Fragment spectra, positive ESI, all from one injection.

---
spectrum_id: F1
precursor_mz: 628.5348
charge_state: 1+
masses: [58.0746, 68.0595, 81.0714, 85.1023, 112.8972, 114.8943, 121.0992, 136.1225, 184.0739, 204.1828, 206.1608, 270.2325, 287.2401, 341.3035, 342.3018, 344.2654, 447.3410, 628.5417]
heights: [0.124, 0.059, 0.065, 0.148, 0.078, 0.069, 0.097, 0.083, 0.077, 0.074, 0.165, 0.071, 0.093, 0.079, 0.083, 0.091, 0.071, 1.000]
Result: No annotation. RT = 855 s

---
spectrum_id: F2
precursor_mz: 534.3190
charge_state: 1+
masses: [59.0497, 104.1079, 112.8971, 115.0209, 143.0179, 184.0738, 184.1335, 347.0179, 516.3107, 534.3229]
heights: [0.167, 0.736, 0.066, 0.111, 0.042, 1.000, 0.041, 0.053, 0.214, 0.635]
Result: Probably PC 18:2, C26H48NO8P, as [M+H]+. RT = 856 s.
Annotated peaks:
- 534.3229: C26H49NO8P+ (precursor)
- 516.3107: C26H47NO7P+ (H2O lost)
- 184.1335: C10H18NO2+
- 184.0738: C5H15NO4P+
- 104.1079: C5H14NO+
- 59.0497: C3H7O+

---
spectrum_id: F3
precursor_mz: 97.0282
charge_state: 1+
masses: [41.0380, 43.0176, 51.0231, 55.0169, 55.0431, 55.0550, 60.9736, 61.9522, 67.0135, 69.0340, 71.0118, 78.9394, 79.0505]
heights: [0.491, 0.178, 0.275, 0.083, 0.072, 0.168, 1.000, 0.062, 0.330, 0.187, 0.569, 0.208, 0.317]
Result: C5H5O2+; most likely C5H4O2 as [M+H]+. No structure assigned. RT = 860 s

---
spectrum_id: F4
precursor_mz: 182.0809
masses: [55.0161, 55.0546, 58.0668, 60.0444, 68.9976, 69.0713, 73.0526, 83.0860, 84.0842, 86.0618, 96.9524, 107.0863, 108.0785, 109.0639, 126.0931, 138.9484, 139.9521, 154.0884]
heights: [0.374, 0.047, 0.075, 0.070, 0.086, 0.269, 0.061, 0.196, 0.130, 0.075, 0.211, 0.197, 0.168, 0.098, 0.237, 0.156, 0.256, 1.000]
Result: Ion formula probably C9H12NO3+. RT = 863 s

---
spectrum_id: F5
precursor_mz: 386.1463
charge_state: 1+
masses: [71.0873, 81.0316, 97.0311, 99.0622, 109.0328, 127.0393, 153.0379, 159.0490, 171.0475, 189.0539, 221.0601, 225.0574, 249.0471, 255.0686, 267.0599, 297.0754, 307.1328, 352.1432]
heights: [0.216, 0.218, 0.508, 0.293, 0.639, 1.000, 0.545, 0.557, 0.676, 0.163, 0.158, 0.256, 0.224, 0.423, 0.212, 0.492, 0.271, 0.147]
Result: Low-mass fragments fit 127.0393 C6H7O3+. RT = 874 s

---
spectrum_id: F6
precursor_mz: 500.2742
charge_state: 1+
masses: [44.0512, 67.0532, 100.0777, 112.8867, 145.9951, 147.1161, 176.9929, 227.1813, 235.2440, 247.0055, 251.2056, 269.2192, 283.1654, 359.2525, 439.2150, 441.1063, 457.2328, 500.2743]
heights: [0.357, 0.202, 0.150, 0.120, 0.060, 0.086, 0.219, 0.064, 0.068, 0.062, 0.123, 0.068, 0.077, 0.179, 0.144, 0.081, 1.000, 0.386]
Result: Probably LPE 18:2, C23H44NO7P, as [M+Na]+. RT = 875 s.
Annotated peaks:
- 500.2743: C23H44NNaO7P+ (precursor)
- 457.2328: C21H39NaO7P+ (C2H5N lost)
- 283.1654: C12H28O5P+
- 176.9929: C3H7NaO5P+
- 147.1161: C11H15+
- 67.0532: C5H7+

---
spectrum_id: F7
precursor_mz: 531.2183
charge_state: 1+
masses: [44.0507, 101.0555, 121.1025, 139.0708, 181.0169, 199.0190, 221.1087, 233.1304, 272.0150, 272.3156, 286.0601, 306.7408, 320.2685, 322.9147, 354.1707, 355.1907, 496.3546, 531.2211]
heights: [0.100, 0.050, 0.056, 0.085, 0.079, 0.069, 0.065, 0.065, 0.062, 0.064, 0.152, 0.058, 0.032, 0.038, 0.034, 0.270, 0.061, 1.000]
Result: Ion formula probably C26H36NaO10+. RT = 876 s

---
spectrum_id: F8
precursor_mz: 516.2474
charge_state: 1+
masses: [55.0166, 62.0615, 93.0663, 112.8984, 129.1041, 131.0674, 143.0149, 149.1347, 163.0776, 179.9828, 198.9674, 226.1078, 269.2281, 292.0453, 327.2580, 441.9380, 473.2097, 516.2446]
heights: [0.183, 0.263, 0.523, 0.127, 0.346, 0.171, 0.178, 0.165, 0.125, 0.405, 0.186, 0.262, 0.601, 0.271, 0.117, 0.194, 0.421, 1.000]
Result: Ion formula probably C23H44KNO7P+. Another ion of the same compound would help confirm this. RT = 877 s

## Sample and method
Organism or sample type: Homo sapiens
Acquired on: 6545 Q-TOF LC/MS
Study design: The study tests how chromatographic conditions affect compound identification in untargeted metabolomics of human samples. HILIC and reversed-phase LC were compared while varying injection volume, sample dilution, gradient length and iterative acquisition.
Gradient duration: 120 min
Dose: 10 uL injection
Project: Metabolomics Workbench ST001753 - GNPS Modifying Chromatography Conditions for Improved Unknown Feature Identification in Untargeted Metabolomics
Tags: GNPS
